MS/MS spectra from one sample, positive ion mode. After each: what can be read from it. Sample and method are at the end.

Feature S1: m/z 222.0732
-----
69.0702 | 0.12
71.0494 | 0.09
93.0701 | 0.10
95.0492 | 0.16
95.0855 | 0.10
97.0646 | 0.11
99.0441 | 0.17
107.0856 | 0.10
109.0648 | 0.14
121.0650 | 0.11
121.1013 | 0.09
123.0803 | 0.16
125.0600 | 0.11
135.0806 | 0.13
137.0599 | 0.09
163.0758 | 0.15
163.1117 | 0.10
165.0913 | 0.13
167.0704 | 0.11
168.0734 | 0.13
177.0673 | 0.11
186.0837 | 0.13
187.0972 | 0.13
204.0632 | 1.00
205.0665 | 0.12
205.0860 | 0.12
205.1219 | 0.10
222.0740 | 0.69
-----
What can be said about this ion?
Likely formula C9H13NO4 ([M+Na]+, ion C9H13NNaO4+). A better scan would help confirm this. tR 45 s.
Fragment ions: 222.0740 precursor; 204.0632 C9H11NNaO3+ loss of H2O; 167.0704 C9H11O3+ loss of H2NNaO; 137.0599 C8H9O2+ loss of CH4NNaO2; 125.0600 C7H9O2+ loss of C2H4NNaO2; 121.0650 C8H9O+; 109.0648 C7H9O+; 107.0856 C8H11+; 99.0441 C5H7O2+; 97.0646 C6H9O+; 95.0855 C7H11+; 95.0492 C6H7O+; 93.0701 C7H9+; 71.0494 C4H7O+; 69.0702 C5H9+

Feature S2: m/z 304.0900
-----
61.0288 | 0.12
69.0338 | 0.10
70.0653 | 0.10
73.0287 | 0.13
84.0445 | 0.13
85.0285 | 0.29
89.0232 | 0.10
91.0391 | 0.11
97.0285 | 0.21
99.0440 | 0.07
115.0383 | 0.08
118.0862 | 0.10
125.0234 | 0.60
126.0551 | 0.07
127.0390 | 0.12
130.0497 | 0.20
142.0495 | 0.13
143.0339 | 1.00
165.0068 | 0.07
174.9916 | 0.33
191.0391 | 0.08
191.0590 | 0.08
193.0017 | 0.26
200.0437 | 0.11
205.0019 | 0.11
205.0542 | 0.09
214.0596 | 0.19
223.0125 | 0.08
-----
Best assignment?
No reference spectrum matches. No formula scored well. Small ions: 142.0495 C6H8NO3+, 130.0497 C5H8NO3+, 126.0551 C6H8NO2+, 125.0234 C6H5O3+, 118.0862 C5H12NO2+, 115.0383 C5H7O3+, 97.0285 C5H5O2+, 91.0391 C3H7O3+, 89.0232 C3H5O3+, 85.0285 C4H5O2+, 84.0445 C4H6NO+, 73.0287 C3H5O2+, 70.0653 C4H8N+, 69.0338 C4H5O+, 61.0288 C2H5O2+. tR 21 s.

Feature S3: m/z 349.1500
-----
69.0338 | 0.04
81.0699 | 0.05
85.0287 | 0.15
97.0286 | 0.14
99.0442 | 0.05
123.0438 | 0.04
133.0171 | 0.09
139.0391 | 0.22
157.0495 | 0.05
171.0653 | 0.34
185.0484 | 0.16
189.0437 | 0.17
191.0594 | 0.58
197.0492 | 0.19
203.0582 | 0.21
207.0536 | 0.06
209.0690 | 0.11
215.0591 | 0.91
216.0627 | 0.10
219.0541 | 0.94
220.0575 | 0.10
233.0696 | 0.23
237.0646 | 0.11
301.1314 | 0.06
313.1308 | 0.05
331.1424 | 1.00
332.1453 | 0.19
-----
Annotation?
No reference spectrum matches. No formula scored well. Small ions: 139.0391 C7H7O3+, 99.0442 C5H7O2+, 97.0286 C5H5O2+, 85.0287 C4H5O2+. tR 38 s.

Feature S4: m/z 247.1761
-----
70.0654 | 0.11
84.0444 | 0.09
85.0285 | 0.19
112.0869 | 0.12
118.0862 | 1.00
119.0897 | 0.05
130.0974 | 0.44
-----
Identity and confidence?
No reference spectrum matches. Candidate ion formulas, none certain: C10H23N4O3+ (80% of fragment height). Small ions: 118.0862 C5H12NO2+, 84.0444 C4H6NO+, 70.0654 C4H8N+. tR 20 s.

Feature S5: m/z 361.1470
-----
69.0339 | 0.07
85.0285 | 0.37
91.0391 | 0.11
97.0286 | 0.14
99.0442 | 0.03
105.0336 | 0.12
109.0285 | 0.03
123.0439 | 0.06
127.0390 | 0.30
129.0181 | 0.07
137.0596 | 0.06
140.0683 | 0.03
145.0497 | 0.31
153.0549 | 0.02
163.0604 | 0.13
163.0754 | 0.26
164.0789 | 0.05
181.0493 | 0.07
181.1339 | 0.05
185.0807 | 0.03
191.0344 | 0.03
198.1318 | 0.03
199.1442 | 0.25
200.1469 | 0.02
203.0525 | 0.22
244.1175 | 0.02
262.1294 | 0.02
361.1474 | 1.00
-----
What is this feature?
Likely formula C14H26O9 ([M+Na]+, ion C14H26NaO9+). tR 32 s.
Fragment ions: 361.1474 precursor; 203.0525 C6H12NaO6+; 191.0344 C10H7O4+; 185.0807 C9H13O4+; 181.0493 C9H9O4+; 163.0754 C10H11O2+; 163.0604 C6H11O5+; 153.0549 C8H9O3+; 145.0497 C6H9O4+; 137.0596 C8H9O2+; 129.0181 C5H5O4+; 127.0390 C6H7O3+; 123.0439 C7H7O2+; 109.0285 C6H5O2+; 105.0336 C7H5O+; 99.0442 C5H7O2+; 97.0286 C5H5O2+; 91.0391 C3H7O3+; 85.0285 C4H5O2+; 69.0339 C4H5O+

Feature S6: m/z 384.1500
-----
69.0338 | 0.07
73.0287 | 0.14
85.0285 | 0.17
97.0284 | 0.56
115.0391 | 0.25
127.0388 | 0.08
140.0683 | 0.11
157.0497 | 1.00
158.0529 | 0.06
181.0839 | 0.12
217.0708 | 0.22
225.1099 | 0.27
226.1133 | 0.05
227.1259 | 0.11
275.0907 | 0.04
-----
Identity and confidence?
Likely formula C14H22O11 ([M+NH4]+, ion C14H26NO11+). tR 64 s.
Fragment ions: 217.0708 C9H13O6+; 157.0497 C7H9O4+; 127.0388 C6H7O3+; 115.0391 C5H7O3+; 97.0284 C5H5O2+; 85.0285 C4H5O2+; 73.0287 C3H5O2+; 69.0338 C4H5O+

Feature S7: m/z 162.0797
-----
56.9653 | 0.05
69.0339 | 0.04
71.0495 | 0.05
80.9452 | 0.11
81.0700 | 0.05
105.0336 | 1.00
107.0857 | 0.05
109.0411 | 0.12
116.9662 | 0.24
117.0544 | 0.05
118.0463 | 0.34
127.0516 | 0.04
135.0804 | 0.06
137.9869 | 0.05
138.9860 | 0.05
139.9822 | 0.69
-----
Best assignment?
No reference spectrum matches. No formula scored well. Small ions: 81.0700 C6H9+. tR 57 s.

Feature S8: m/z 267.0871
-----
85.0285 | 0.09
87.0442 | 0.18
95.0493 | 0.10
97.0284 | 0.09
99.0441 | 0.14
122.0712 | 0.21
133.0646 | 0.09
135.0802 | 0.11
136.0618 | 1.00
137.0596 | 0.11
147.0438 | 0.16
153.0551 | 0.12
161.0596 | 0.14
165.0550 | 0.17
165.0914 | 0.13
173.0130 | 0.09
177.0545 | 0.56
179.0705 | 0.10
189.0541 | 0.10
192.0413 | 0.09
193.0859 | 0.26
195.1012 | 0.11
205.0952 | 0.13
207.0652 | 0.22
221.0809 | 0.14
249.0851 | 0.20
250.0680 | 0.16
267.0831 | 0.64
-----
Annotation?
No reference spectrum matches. No formula scored well. Precursor loses CH2O2 to 221.0809, C2H4O2 to 207.0652, C2H2O3 to 193.0859. Small ions: 153.0551 C8H9O3+, 95.0493 C6H7O+, 87.0442 C4H7O2+, 85.0285 C4H5O2+. tR 25 s.

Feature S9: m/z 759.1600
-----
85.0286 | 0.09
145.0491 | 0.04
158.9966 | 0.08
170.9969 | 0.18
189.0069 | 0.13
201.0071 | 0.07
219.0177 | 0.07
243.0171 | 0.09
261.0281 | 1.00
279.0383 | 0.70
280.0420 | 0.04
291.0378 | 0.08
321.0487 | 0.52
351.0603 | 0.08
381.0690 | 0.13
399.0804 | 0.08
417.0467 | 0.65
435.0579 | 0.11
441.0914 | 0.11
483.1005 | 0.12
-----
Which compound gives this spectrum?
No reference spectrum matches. No formula scored well. Precursor loses C12H20O10 to 435.0579. Small ions: 85.0286 C4H5O2+. tR 19 s.

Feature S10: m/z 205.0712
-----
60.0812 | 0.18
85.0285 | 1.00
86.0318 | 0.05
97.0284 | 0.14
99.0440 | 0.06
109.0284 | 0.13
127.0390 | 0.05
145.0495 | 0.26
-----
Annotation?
Ion formula probably C8H13O6+. tR 20 s.
Fragment ions: 145.0495 C6H9O4+ loss of C2H4O2; 127.0390 C6H7O3+ loss of C2H6O3; 109.0284 C6H5O2+ loss of C2H8O4; 99.0440 C5H7O2+; 97.0284 C5H5O2+; 85.0285 C4H5O2+

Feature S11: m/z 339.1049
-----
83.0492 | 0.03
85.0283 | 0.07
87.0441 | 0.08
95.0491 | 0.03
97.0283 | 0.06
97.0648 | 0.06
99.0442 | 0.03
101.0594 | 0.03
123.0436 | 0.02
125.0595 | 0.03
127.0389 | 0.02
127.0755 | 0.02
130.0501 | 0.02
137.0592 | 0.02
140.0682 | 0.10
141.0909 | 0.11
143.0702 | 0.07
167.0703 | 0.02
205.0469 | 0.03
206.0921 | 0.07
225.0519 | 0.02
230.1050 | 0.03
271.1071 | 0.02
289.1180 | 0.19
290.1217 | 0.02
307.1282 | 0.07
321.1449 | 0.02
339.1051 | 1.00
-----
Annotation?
Ion formula probably C14H20NaO8+. A better scan would help confirm this. tR 36 s.
Fragment ions: 339.1051 precursor; 205.0469 C9H10NaO4+; 167.0703 C9H11O3+; 143.0702 C7H11O3+; 141.0909 C8H13O2+; 137.0592 C8H9O2+; 127.0755 C7H11O2+; 127.0389 C6H7O3+; 125.0595 C7H9O2+; 123.0436 C7H7O2+; 101.0594 C5H9O2+; 99.0442 C5H7O2+; 97.0648 C6H9O+; 97.0283 C5H5O2+; 95.0491 C6H7O+; 87.0441 C4H7O2+; 85.0283 C4H5O2+; 83.0492 C5H7O+

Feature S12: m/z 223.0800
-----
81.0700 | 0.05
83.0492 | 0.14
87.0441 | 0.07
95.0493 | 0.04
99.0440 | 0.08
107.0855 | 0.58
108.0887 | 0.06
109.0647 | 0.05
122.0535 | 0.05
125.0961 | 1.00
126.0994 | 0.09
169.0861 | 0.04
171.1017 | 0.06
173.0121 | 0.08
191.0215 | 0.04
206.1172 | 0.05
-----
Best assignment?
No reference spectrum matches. No formula scored well. Small ions: 107.0855 C8H11+, 87.0441 C4H7O2+, 83.0492 C5H7O+. tR 28 s.

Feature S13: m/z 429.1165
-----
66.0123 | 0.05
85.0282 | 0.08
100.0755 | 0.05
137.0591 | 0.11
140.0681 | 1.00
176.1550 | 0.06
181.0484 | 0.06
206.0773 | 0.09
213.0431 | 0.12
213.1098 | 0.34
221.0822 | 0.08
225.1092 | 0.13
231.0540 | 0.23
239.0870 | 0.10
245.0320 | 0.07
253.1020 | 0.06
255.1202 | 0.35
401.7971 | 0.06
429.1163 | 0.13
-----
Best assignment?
Ion formula probably C17H26KO10+. Another ion of the same compound would help confirm this. Much of the strong signal is not assigned to this ion. tR 45 s.

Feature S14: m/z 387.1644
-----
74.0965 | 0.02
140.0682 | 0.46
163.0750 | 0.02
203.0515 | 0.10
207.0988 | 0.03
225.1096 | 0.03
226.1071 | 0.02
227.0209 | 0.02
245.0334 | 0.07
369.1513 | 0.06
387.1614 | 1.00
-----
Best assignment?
Ion formula probably C16H28NaO9+. A better scan would help confirm this. tR 48 s.

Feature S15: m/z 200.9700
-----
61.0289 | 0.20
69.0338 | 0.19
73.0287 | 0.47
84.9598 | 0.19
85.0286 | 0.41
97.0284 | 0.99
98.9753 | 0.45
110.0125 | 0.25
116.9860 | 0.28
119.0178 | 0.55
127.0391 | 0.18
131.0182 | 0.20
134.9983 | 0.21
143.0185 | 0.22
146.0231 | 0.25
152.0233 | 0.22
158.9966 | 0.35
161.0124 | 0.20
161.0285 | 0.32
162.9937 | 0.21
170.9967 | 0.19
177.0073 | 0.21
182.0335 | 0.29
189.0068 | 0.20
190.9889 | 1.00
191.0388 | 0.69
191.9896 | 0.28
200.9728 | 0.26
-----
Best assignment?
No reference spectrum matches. No formula scored well. Small ions: 61.0289 C2H5O2+. tR 14 s.

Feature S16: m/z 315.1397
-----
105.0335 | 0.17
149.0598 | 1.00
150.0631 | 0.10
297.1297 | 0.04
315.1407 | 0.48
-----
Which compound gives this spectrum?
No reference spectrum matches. Candidate ion formulas, none certain: C10H23N2O9+ (87% of fragment height). tR 43 s.

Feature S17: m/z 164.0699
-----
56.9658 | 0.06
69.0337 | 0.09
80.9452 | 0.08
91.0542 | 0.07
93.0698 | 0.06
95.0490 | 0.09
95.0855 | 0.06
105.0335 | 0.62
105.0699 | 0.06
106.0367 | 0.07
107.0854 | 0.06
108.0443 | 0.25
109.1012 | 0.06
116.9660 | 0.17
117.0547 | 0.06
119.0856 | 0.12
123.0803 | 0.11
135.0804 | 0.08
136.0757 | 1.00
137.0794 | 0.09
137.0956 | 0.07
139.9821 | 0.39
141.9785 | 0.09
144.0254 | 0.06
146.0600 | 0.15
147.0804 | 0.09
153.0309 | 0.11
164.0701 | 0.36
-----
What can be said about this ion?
Likely formula C9H9NO2 ([M+H]+, ion C9H10NO2+). A better scan would help confirm this. tR 48 s.
Fragment ions: 164.0701 precursor; 146.0600 C9H8NO+ loss of H2O; 136.0757 C8H10NO+ loss of CO; 108.0443 C6H6NO+ loss of C3H4O; 105.0699 C8H9+ loss of CHNO2; 105.0335 C7H5O+ loss of C2H5NO; 95.0490 C6H7O+ loss of C3H3NO; 93.0698 C7H9+ loss of C2HNO2; 91.0542 C7H7+ loss of C2H3NO2; 69.0337 C4H5O+ loss of C5H5NO

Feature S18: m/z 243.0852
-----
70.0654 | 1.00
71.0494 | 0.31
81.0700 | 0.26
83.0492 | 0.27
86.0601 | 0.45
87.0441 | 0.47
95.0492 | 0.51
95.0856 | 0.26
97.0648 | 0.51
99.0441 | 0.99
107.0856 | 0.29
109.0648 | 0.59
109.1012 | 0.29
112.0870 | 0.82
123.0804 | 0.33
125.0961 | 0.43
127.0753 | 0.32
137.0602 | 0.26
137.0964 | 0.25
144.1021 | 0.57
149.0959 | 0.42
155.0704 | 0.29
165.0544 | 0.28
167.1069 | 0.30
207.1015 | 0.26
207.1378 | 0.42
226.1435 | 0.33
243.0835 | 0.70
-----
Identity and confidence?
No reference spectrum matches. No formula scored well. Small ions: 155.0704 C8H11O3+, 137.0964 C9H13O+, 109.1012 C8H13+, 107.0856 C8H11+, 95.0856 C7H11+, 87.0441 C4H7O2+, 86.0601 C4H8NO+, 81.0700 C6H9+, 71.0494 C4H7O+, 70.0654 C4H8N+. Possible markers: 70.0654 (proline immonium). tR 32 s.

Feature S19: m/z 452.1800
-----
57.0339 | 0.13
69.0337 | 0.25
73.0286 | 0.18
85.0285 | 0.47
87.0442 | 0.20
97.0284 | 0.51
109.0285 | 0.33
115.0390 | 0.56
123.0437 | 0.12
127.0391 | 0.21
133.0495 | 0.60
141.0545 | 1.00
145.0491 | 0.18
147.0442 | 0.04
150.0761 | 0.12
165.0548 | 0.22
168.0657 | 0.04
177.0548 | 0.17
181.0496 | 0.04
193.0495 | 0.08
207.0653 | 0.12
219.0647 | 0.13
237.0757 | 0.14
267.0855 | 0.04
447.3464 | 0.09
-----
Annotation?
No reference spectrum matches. Candidate ion formulas, none certain: C24H26N3O6+ (97% of fragment height). Small ions: 127.0391 C6H7O3+, 115.0390 C5H7O3+, 109.0285 C6H5O2+, 87.0442 C4H7O2+, 85.0285 C4H5O2+, 73.0286 C3H5O2+, 69.0337 C4H5O+, 57.0339 C3H5O+. tR 28 s.

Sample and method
Species: Homo sapiens
MS platform: Q Exactive
Time: day 8
Method: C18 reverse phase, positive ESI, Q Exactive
Extract: ethanol-water (9:1)
Material: oral cavity swab
Tags: SEED, untargeted metabolomics, fecal
